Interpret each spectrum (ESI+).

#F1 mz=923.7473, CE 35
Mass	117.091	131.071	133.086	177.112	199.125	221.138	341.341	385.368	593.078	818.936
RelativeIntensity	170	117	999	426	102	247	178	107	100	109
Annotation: Best ion formula, uncertain: C57H104KO6+. tR 13.1 min.

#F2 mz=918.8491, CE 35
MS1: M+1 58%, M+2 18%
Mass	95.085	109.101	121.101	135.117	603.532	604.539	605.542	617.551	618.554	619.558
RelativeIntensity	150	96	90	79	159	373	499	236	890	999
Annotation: Composition C58H112NO6+; not identified further. tR 13.1 min.

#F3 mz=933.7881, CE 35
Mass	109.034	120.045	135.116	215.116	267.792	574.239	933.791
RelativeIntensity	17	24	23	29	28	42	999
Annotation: Best ion formula, uncertain: C61H105O6+. This scan alone may not settle the call. tR 13.1 min.

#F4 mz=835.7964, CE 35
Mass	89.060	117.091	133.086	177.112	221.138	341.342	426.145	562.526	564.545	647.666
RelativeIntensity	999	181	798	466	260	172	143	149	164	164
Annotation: Best ion formula, uncertain: C53H104NO5+. The spectrum may be mixed. tR 13.1 min.

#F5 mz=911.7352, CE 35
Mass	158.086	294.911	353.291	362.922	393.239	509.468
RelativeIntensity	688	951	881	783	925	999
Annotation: Best ion formula, uncertain: C55H100NaO8+. This ion alone may not settle the call. Much of the strong signal is not assigned to this ion. tR 13.1 min.

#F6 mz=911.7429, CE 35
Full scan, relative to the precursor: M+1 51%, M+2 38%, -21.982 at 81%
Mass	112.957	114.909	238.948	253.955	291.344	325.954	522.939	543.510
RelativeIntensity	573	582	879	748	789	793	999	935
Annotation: Best ion formula, uncertain: C56H104KO6+. This ion alone may not settle the call. Much of the strong signal is not assigned to this ion. tR 13.0 min.

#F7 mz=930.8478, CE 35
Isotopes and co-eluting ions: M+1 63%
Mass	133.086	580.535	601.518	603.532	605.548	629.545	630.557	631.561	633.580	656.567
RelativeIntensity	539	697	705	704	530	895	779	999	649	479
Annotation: Composition C59H112NO6+; not identified further. Class: Glycerolipids. (p = 1.00). tR 13.1 min.

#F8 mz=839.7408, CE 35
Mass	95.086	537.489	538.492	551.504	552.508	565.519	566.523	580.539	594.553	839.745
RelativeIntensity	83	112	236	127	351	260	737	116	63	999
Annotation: Fragments with one fitting formula: 95.086 C7H11+. No confident formula. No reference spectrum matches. tR 13.1 min.

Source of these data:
Source: Homo sapiens
Acquired on: Obitrap ID-X Tribrid
Study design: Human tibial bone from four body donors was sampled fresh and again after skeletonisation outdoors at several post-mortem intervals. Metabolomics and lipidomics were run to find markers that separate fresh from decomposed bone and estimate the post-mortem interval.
Method: reversed-phase C18, positive ESI, lipidomics
Decomposition stage: Fresh
Clinical group: deceased body donor
Material: tibial bone
Time: 2-10 days (fresh, pre-placement)
Title: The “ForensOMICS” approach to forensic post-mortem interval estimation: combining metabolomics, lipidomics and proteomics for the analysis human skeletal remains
